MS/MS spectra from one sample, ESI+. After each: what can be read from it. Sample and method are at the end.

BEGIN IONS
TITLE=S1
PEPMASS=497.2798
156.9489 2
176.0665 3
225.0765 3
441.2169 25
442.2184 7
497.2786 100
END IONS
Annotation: Tentatively Cc1c(C)c(S(=O)(=O)NC(N)=NCCCC(N)C(=O)OC(C)(C)C)c(C)c2c1OC(C)(C)CC2 (C24H40N4O5S, [M+H]+). A better scan would help confirm this. Confidence 0.60. Observed at 5.7 min.
Candidates for C24H40N4O5S [M+H]+, with the chance of each: Cc1c(C)c(S(=O)(=O)NC(N)=NCCCC(N)C(=O)OC(C)(C)C)c(C)c2c1OC(C)(C)CC2 0.60; not listed 0.40
Peaks: 225.0765 = C11H13O5+; 441.2169 = C20H33N4O5S+ (C4H8 lost); 497.2786 = C24H41N4O5S+ (precursor)

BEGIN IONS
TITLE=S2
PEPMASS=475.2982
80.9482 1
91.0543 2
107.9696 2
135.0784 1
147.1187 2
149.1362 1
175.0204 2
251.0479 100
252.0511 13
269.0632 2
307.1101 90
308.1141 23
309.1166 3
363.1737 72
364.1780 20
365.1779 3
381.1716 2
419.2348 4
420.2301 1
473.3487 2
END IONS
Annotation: Likely formula C28H43O4P ([M+H]+, ion C28H44O4P+). Class: Organic phosphoric acids and derivatives. Confidence 0.90. Observed at 5.7 min.
Candidates for C28H43O4P [M+H]+, with the chance of each: bis(2,4-ditert-butylphenyl) hydrogen phosphate, CC(C)(C)c1ccc(OP(=O)(O)Oc2ccc(C(C)(C)C)cc2C(C)(C)C)c(C(C)(C)C)c1 0.30; bis(2,6-ditert-butylphenyl) hydrogen phosphate, CC(C)(C)c1cccc(C(C)(C)C)c1OP(=O)(O)Oc1c(C(C)(C)C)cccc1C(C)(C)C 0.07; CC(C)(C)CC(C)(C)c1ccc(OP(=O)(O)Oc2ccc(C(C)(C)CC(C)(C)C)cc2)cc1 0.04; bis(3,5-ditert-butylphenyl) hydrogen phosphate, CC(C)(C)c1cc(OP(=O)(O)Oc2cc(C(C)(C)C)cc(C(C)(C)C)c2)cc(C(C)(C)C)c1 0.03; not listed 0.56
Peaks: 251.0479 = C12H12O4P+; 307.1101 = C16H20O4P+ (C12H24 lost); 363.1737 = C20H28O4P+ (C8H16 lost); 419.2348 = C24H36O4P+ (C4H8 lost)

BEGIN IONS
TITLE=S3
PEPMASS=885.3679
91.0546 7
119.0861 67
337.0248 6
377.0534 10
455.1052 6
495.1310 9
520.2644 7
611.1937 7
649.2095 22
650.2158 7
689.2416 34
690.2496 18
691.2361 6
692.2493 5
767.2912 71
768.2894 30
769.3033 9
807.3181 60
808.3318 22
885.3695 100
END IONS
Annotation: Tentatively CC(C)(c1ccccc1)c1ccc(OP2(=O)OCC3(CO2)COP(=O)(Oc2ccc(C(C)(C)c4ccccc4)cc2C(C)(C)c2ccccc2)OC3)c(C(C)(C)c2ccccc2)c1 (C53H58O8P2, [M+H]+). Confidence 0.54. Observed at 6.6 min.
Candidates for C53H58O8P2 [M+H]+, with the chance of each: CC(C)(c1ccccc1)c1ccc(OP2(=O)OCC3(CO2)COP(=O)(Oc2ccc(C(C)(C)c4ccccc4)cc2C(C)(C)c2ccccc2)OC3)c(C(C)(C)c2ccccc2)c1 0.54; not listed 0.46
Peaks: 91.0546 = C7H7+; 119.0861 = C9H11+; 337.0248 = C11H15O8P2+; 495.1310 = C30H25O3P2+; 611.1937 = C39H33O3P2+; 649.2095 = C42H35O3P2+; 690.2496 = C45H40O3P2+•; 769.3033 = C51H47O3P2+ (C2H12O5 lost); 808.3318 = C47H54O8P2+•; 885.3695 = C53H59O8P2+ (precursor)

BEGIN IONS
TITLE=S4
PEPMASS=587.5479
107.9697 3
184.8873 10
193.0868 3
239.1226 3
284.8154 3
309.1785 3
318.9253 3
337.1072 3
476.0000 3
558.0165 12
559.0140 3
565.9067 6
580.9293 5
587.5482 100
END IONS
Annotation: Reads as inorganic or metal-containing ion. A better scan would help confirm this. Confidence 0.78. Observed at 7.0 min.

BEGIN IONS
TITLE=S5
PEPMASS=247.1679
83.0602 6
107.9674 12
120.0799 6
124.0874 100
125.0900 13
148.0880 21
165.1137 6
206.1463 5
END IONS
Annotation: Ion formula probably C12H19N6+. Confidence 0.74. Observed at 7.2 min.
Peaks: 83.0602 = C4H7N2+ (C8H12N4 lost); 124.0874 = C6H10N3+ (C6H9N3 lost); 148.0880 = C8H10N3+ (C4H9N3 lost); 165.1137 = C8H13N4+ (C4H6N2 lost)

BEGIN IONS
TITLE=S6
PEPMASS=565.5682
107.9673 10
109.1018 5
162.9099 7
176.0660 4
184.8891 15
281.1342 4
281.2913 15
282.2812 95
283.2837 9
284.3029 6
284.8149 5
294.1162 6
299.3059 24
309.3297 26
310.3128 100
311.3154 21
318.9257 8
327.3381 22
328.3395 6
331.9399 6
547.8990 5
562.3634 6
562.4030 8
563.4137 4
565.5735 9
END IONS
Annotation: Ion formula probably C36H73N2O2+. This spectrum alone may not be enough to confirm it. Confidence 0.81. Observed at 7.2 min.
Candidates for C36H72N2O2 [M+H]+, with the chance of each: N-[2-(hexadecanoylamino)ethyl]octadecanamide, CCCCCCCCCCCCCCCCCC(=O)NCCNC(=O)CCCCCCCCCCCCCCC 0.11; CCCCCCCCCCCCCCCC(=O)NCCN(CC)C(=O)CCCCCCCCCCCCCCC (in silico) 0.05; not listed 0.84
Peaks: 109.1018 = C8H13+; 282.2812 = C18H36NO+; 299.3059 = C18H39N2O+; 309.3297 = C20H41N2+; 310.3128 = C20H40NO+; 327.3381 = C20H43N2O+; 565.5735 = C36H73N2O2+ (precursor)

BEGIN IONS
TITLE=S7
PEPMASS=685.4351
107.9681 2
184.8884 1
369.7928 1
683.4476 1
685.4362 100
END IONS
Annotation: Reads as siloxane background ion. A better scan would help confirm this. Confidence 0.91. Observed at 7.3 min.

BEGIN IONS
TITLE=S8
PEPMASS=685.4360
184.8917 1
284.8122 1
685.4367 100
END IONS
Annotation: Reads as siloxane background ion. A better scan would help confirm this. Confidence 0.93. Observed at 7.3 min.

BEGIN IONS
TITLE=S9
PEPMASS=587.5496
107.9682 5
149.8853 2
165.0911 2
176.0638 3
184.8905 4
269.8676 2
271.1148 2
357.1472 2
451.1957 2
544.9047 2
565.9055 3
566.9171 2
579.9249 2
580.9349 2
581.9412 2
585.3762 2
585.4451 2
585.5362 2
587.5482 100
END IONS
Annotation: Reads as inorganic or metal-containing ion. A better scan would help confirm this. Confidence 0.78. Observed at 7.6 min.

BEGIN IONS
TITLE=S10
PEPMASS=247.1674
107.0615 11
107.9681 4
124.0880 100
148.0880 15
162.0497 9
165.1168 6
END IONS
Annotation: Ion formula probably C12H19N6+. Confidence 0.74. Observed at 7.7 min.
Peaks: 107.0615 = C6H7N2+ (C6H12N4 lost); 124.0880 = C6H10N3+ (C6H9N3 lost); 148.0880 = C8H10N3+ (C4H9N3 lost)

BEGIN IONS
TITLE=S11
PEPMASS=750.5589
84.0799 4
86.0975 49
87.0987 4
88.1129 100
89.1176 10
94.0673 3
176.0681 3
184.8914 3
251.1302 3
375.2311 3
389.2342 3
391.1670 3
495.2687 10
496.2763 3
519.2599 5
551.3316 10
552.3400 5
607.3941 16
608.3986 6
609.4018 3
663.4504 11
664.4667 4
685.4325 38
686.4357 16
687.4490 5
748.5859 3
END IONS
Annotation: By mass alone: 88.1129 C5H14N+, 86.0975 C5H12N+. Often a marker: 86.0975 (leucine or isoleucine immonium); isomers are possible. Observed at 8.2 min.

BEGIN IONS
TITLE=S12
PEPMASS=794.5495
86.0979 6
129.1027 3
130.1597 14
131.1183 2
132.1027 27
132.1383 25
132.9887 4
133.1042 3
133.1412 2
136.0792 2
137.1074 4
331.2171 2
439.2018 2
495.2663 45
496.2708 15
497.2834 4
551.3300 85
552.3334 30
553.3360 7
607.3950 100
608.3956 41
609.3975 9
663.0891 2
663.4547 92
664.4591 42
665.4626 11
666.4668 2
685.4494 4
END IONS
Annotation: By mass alone: 132.1383 C7H18NO+, 130.1597 C8H20N+, 86.0979 C5H12N+. Observed at 8.3 min.

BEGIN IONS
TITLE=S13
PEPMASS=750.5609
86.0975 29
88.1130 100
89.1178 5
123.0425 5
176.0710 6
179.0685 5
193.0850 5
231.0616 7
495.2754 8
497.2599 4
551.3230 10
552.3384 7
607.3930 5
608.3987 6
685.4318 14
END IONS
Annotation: By mass alone: 88.1130 C5H14N+, 86.0975 C5H12N+. Often a marker: 86.0975 (leucine or isoleucine immonium); isomers are possible. Observed at 8.8 min.

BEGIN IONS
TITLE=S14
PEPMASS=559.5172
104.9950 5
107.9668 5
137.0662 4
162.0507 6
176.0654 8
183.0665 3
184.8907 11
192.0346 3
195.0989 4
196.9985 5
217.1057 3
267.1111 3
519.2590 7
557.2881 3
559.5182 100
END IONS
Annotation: Reads as inorganic or metal-containing ion. A better scan would help confirm this. Confidence 0.75. Observed at 9.1 min.

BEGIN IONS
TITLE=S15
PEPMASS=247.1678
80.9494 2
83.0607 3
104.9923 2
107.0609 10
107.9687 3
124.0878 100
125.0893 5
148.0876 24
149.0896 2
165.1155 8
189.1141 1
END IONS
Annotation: Ion formula probably C12H19N6+. Confidence 0.74. Observed at 9.3 min.
Peaks: 107.0609 = C6H7N2+ (C6H12N4 lost); 124.0878 = C6H10N3+ (C6H9N3 lost); 148.0876 = C8H10N3+ (C4H9N3 lost); 165.1155 = C8H13N4+ (C4H6N2 lost)

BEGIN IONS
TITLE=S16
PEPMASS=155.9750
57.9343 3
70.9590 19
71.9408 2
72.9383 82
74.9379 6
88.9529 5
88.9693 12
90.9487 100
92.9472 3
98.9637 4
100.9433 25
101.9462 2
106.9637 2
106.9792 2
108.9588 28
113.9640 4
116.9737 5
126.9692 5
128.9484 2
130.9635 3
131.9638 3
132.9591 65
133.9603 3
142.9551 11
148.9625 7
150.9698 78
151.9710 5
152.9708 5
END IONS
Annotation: Reads as inorganic or metal-containing ion. Confidence 0.80. Observed at 9.5 min.

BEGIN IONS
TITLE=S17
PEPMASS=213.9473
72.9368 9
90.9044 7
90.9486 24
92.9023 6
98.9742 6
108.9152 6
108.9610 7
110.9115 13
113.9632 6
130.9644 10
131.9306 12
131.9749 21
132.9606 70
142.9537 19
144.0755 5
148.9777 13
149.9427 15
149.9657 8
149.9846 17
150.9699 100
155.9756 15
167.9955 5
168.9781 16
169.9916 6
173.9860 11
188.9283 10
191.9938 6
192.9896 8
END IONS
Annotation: Reads as inorganic or metal-containing ion. Confidence 0.80. Observed at 9.6 min.

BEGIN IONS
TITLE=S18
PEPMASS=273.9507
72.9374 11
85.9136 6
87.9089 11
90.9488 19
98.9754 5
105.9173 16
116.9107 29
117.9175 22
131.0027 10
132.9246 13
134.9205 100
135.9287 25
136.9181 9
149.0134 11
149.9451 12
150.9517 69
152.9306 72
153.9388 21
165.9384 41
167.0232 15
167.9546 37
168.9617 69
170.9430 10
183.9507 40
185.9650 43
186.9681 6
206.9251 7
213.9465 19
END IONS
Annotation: Reads as inorganic or metal-containing ion. Confidence 0.80. Observed at 9.7 min.

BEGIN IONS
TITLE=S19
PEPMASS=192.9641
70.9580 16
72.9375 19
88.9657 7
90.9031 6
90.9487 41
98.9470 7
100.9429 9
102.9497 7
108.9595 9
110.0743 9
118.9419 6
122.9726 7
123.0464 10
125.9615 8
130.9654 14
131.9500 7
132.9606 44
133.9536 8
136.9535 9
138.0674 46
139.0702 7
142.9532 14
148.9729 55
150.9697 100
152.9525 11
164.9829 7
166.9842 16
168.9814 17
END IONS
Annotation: Reads as inorganic or metal-containing ion. Confidence 0.80. Observed at 9.7 min.

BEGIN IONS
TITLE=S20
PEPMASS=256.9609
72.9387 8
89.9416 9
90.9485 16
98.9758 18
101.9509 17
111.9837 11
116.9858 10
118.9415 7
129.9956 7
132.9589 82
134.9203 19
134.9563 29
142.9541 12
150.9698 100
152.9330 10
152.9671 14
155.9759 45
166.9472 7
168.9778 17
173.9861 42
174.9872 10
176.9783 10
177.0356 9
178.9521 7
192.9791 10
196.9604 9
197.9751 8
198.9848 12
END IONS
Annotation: Reads as inorganic or metal-containing ion. Confidence 0.80. Observed at 9.9 min.

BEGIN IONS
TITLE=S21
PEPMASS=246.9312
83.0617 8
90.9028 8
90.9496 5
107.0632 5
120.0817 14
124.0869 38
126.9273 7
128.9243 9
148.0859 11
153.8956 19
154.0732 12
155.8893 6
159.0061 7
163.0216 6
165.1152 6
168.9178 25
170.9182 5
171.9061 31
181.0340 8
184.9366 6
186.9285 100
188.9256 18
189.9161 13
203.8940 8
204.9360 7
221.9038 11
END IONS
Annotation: Reads as inorganic or metal-containing ion. Confidence 0.80. Observed at 9.9 min.

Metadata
Organism: Bifidobacterium longum subsp. infantis
Acquired on: impact HD
Sample: time: 48 h; strain: ATCC 15697; medium: diluted BHI; treatment: reference chemical compound mix; extract: methanol-water (1:1); setting: anaerobic; material: bacterial culture
Study: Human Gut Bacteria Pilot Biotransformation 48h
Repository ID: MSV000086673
